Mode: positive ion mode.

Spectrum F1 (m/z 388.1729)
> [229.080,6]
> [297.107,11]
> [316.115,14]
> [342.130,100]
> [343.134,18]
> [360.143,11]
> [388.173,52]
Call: Mass differences fit C2H4 to 360.143, C2H6O to 342.130. Retention 174 s.

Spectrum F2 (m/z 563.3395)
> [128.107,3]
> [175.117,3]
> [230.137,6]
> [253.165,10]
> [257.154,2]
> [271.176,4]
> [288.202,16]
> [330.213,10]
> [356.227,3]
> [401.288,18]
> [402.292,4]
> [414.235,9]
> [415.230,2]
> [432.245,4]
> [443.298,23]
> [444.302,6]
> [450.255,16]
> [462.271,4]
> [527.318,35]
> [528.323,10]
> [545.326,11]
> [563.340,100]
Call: Ion formula probably C24H47N6O9+. Retention 193 s.
Peaks: 128.107: C7H14NO+ | 257.154: C17H21O2+ | 271.176: C12H23N4O3+ | 288.202: C12H26N5O3+ | 330.213: C14H28N5O4+ | 401.288: C18H37N6O4+ | 414.235: C18H32N5O6+ | 415.230: C17H31N6O6+ | 432.245: C18H34N5O7+ | 450.255: C18H36N5O8+ | 527.318: C24H43N6O7+ (loss of 2 H2O) | 545.326: C24H45N6O8+ (loss of H2O) | 563.340: C24H47N6O9+ (precursor)

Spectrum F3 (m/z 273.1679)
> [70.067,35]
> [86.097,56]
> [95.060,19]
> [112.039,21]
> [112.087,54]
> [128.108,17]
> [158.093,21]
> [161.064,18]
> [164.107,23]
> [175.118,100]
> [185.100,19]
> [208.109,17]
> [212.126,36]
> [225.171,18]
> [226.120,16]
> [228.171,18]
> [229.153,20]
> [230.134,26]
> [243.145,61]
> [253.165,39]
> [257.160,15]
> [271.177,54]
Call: Fragments with one fitting formula: 128.108 C7H14NO+, 95.060 C5H7N2+, 86.097 C5H12N+. Commonly read as 86.097 (leucine or isoleucine immonium), though other structures fit. Retention 190 s.

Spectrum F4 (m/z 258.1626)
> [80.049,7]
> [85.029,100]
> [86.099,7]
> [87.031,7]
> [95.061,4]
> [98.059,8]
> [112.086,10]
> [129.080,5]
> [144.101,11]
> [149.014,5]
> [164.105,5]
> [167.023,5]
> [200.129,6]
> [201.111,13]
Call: Ion formula probably C15H20N3O+. May be an in-source fragment. Some main peaks are unassigned, so the spectrum may be mixed. Retention 194 s.

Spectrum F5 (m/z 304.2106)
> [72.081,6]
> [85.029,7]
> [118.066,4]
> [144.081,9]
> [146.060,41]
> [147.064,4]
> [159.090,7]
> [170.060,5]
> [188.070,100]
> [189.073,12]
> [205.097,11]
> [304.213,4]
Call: Fragments with one fitting formula: 144.081 C10H10N+, 85.029 C4H5O2+, 72.081 C4H10N+. Retention 175 s.

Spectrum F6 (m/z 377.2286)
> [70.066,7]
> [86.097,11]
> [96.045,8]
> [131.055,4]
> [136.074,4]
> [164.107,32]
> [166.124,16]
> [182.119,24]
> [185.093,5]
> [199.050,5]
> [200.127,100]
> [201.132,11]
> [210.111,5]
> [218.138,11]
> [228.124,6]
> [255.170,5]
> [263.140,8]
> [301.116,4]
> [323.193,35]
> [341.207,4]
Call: C17H33N2O7+; most likely C17H32N2O7 as [M+H]+. No structure assigned. Retention 184 s.
Peaks: 70.066: C4H8N+ | 86.097: C5H12N+ | 96.045: C5H6NO+ | 164.107: C10H14NO+ | 182.119: C10H16NO2+ | 185.093: C8H13N2O3+ | 200.127: C10H18NO3+ | 218.138: C10H20NO4+ | 228.124: C11H18NO4+ | 255.170: C13H23N2O3+ | 263.140: C14H19N2O3+ | 341.207: C17H29N2O5+ (loss of 2 H2O)

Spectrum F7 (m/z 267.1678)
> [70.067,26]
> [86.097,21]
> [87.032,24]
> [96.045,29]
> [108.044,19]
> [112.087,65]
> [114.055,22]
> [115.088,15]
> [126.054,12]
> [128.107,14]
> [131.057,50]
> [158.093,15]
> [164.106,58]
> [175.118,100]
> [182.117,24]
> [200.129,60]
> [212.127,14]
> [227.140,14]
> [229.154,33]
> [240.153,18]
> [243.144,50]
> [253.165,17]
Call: Fragments with one fitting formula: 114.055 C5H8NO2+, 86.097 C5H12N+. Commonly read as 86.097 (leucine or isoleucine immonium), though other structures fit. Retention 193 s.

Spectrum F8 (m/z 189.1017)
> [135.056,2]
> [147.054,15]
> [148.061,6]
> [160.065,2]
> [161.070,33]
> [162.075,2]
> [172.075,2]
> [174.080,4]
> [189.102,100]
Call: Ion formula probably C11H13N2O+. Retention 207 s.
Peaks: 135.056: C7H7N2O+ (loss of C4H6) | 161.070: C9H9N2O+ (loss of C2H4) | 172.075: C11H10NO+ (loss of NH3) | 174.080: C10H10N2O+• | 189.102: C11H13N2O+ (precursor)

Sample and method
Source given for the study: food metagenome
MS platform: maXis
Setting: solid material, frozen
Material: Trout_raw
Method: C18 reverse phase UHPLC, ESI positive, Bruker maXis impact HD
Extract: ethanol-water (19:1)
Project: GFOP - Food - Beverage - Data set 1
Tags: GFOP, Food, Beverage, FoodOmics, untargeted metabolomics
